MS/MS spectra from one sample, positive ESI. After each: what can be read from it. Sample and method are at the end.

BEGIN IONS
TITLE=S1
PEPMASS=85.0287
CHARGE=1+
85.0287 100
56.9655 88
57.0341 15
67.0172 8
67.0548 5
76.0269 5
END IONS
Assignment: Composition C4H5O2+; not identified further. This scan alone may not settle the call. Observed at 91 s.

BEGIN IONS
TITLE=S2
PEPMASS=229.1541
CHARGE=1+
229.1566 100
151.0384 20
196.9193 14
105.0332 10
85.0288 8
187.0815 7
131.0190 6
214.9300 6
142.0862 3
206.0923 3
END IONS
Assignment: By mass alone: 85.0288 C4H5O2+. Formula: undetermined. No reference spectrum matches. Observed at 91 s.

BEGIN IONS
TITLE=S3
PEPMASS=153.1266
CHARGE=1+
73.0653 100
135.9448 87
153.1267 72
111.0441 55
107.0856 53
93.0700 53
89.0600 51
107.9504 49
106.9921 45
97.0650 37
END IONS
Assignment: C10H17O+; most likely C10H16O as [M+H]+. No structure assigned. Observed at 93 s.

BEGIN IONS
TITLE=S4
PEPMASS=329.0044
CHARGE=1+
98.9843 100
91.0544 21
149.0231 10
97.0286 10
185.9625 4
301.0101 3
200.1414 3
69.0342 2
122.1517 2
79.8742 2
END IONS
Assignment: Ranked ion formulas (unconfirmed): C12H10O9P+ 0.71; C14H10KO7+ 0.17; C13H10ClO8+ 0.11. Assuming C12H10O9P+: peaks explained: 149.0231 C8H5O3+, 98.9843 H4O4P+, 97.0286 C5H5O2+, 91.0544 C7H7+. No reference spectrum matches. Observed at 94 s.

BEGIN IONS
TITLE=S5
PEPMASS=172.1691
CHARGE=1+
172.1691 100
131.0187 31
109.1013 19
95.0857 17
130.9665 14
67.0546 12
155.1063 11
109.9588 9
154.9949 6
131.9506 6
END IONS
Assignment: Composition C10H22NO+; not identified further. Observed at 95 s.

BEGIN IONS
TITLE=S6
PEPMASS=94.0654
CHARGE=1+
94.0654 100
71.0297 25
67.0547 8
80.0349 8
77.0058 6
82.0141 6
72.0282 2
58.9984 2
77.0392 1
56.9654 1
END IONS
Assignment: Tentative composition C6H8N+. May be an in-source fragment. Observed at 95 s.

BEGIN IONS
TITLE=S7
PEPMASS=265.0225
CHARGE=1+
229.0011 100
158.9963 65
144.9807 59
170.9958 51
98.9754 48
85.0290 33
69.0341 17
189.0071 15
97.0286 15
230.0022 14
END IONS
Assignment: Neutral losses: 2 H2O to 229.0011. Ranked ion formulas (unconfirmed): C5H15O8P2+ 0.86. The first would be C5H14O8P2 as [M+H]+. Assuming C5H15O8P2+: peaks explained: 229.0011 C5H11O6P2+, 189.0071 C3H11O5P2+, 158.9963 C2H9O4P2+, 144.9807 CH7O4P2+, 97.0286 C5H5O2+, 85.0290 C4H5O2+, 69.0341 C4H5O+. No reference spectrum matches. Observed at 95 s.

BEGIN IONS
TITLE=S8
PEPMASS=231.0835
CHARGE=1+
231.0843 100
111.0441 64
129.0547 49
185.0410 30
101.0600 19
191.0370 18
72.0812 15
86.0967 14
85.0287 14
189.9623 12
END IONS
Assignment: Neutral losses: C2H6O to 185.0410. By mass alone: 101.0600 C5H9O2+. Formula: undetermined. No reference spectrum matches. Observed at 96 s.

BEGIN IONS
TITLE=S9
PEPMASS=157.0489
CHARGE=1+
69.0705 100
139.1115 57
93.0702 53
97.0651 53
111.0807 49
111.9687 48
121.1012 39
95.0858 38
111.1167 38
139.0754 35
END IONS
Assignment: Composition C7H9O4+; not identified further. This scan alone may not settle the call. Observed at 98 s.

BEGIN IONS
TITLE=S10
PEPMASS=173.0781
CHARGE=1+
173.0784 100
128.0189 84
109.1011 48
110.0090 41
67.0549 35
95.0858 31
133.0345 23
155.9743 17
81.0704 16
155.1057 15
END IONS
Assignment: C6H14NaO4+; most likely C6H14O4 as [M+Na]+. No structure assigned. Observed at 98 s.

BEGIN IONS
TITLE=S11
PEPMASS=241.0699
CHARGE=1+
59.0497 100 C3H7O+
103.0755 77
85.0287 67 C4H5O2+
97.0288 63 C5H5O2+
105.0334 38 C7H5O+
89.0598 37 C4H9O2+
195.1229 37
149.0230 36 C8H5O3+
109.0283 25 C6H5O2+
84.9598 24
END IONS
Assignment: Tentative composition C11H13O6+. Observed at 98 s.

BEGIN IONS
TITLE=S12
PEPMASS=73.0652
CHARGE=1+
73.0652 100 C4H9O+ precursor
55.0548 37 C4H7+
56.0500 14
50.6387 7
51.5011 6
57.1984 6
END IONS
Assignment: C4H9O+; most likely C4H8O as [M+H]+. No structure assigned. Observed at 99 s.
Candidates for C4H8O [M+H]+, with the chance of each: 2-methylpropanal, CC(C)C=O 24%; Butanone, CCC(C)=O 16%; Butanal, CCCC=O 14%; something else 46%

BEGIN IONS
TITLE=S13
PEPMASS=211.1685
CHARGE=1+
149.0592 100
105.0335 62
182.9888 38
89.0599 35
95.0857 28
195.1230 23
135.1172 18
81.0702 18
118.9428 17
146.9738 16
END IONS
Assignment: Composition C13H23O2+; not identified further. Some main peaks are unassigned, so the spectrum may be mixed. Observed at 100 s.

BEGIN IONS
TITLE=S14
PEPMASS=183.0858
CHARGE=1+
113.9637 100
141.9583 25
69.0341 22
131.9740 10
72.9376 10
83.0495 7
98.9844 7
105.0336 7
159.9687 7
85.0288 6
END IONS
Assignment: Composition C6H15O6+; not identified further. Some main peaks are unassigned, so the spectrum may be mixed. Observed at 100 s.

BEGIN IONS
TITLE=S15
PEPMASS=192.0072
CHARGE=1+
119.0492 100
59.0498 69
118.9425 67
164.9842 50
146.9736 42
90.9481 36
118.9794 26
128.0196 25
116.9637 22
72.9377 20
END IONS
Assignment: Reads as inorganic or metal-containing ion. Observed at 100 s.

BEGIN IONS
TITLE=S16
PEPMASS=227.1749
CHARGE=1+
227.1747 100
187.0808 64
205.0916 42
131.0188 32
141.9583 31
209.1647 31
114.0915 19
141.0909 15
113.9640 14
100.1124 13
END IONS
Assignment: Tentative composition C12H23N2O2+. This scan alone may not settle the call. Some main peaks are unassigned, so the spectrum may be mixed. Observed at 100 s.

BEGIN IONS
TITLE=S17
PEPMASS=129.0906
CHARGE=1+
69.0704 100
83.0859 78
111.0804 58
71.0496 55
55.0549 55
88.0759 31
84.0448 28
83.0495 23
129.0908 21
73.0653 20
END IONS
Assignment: Neutral losses: H2O to 111.0804, CH2O2 to 83.0859, C2H6O to 83.0495, C2H4O2 to 69.0704. By mass alone: 88.0759 C4H10NO+, 84.0448 C4H6NO+, 83.0859 C6H11+, 83.0495 C5H7O+, 73.0653 C4H9O+, 71.0496 C4H7O+, 69.0704 C5H9+, 55.0549 C4H7+. Formula: undetermined. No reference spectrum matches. Observed at 101 s.

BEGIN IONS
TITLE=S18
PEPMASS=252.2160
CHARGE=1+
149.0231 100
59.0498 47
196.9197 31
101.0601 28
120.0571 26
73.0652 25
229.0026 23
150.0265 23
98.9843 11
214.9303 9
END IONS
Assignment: Tentative composition C12H30NO4+. The call may need more than this one scan. Some main peaks are unassigned, so the spectrum may be mixed. Observed at 102 s.

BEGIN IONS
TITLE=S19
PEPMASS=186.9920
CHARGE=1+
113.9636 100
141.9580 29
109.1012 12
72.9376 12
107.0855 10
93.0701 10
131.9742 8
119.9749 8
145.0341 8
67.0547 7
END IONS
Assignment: Reads as inorganic or metal-containing ion. Observed at 102 s.

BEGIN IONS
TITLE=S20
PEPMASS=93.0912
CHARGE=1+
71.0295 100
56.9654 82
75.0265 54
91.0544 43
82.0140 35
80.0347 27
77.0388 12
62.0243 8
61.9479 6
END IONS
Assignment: Formula: undetermined. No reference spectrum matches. Observed at 103 s.

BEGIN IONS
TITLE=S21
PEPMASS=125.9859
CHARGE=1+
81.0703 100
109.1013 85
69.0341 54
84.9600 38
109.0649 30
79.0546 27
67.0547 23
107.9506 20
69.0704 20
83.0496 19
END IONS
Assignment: Formula: undetermined. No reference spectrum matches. Observed at 104 s.

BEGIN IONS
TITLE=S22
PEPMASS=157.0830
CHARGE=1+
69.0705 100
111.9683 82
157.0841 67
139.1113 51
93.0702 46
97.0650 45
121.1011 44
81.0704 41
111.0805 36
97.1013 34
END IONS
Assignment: Tentative composition C6H14NaO3+. This scan alone may not settle the call. Observed at 104 s.

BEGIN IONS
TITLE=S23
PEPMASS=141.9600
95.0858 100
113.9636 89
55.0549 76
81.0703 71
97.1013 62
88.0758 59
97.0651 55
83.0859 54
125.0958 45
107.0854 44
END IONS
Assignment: Formula: undetermined. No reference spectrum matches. Observed at 105 s.

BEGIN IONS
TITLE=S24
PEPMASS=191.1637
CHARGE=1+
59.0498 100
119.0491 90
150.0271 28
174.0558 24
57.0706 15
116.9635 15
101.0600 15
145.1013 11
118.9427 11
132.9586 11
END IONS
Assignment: C10H23O3+; most likely C10H22O3 as [M+H]+. No structure assigned. Some main peaks are unassigned, so the spectrum may be mixed. Observed at 107 s.

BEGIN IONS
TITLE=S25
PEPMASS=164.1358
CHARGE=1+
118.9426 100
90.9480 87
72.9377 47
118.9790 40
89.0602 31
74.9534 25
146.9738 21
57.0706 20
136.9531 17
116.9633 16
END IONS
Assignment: Tentative composition C8H19O3+. What was isolated is the M+1 isotope of that ion. Observed at 107 s.

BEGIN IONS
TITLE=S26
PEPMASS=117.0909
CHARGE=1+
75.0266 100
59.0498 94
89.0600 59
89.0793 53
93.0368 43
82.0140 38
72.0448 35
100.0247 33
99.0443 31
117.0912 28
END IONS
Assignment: Composition C6H13O2+; not identified further. Some main peaks are unassigned, so the spectrum may be mixed. Observed at 108 s.

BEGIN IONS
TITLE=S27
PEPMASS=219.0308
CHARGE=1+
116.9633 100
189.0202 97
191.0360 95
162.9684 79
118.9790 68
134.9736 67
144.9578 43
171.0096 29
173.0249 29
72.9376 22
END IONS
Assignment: Likely iron adduct ion: FeC7H15O4+. Observed at 108 s.

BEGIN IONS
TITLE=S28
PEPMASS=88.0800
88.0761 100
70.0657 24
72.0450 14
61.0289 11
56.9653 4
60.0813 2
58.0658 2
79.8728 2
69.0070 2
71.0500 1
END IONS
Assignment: Formula: undetermined. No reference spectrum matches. Observed at 110 s.

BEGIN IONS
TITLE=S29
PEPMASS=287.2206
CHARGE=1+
119.0853 100 C9H11+
69.0704 83 C5H9+
111.1167 61 C8H15+
135.0801 26 C9H11O+
107.0492 23 C7H7O+
124.9996 8
98.9843 6
95.0497 5 C6H7O+
242.9441 4
91.0545 4 C7H7+
END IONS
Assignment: [M+H]+ of C16H30O4, probably 2,2,4-Trimethyl-1,3-pentadienol diisobutyrate, CC(C)C(=O)OCC(C)(C)C(OC(=O)C(C)C)C(C)C. Observed at 111 s.
Candidates for C16H30O4 [M+H]+, with the chance of each: 2,2,4-Trimethyl-1,3-pentadienol diisobutyrate, CC(C)C(=O)OCC(C)(C)C(OC(=O)C(C)C)C(C)C 81%; something else 19%

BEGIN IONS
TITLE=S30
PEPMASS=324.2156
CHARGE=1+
149.0229 100 C8H5O3+
85.0287 57 C4H5O2+
127.0390 10 C6H7O3+
158.9736 10
97.0288 7 C5H5O2+
69.0341 7 C4H5O+
291.6810 6
174.9684 5
57.0704 5 C4H9+
109.0282 5 C6H5O2+
END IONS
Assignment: C18H30NO4+; most likely C18H26O4 as [M+NH4]+. No structure assigned. Observed at 112 s.
Candidates for C18H26O4 [M+NH4]+, with the chance of each: Dipentyl phthalate, CCCCCOC(=O)c1ccccc1C(=O)OCCCCC 30%; something else 70%

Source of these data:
The study covers: Bacteria, Fungi
Instrument: Q Exactive Plus
Setting: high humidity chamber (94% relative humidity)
Material: building material coupon swab
Project: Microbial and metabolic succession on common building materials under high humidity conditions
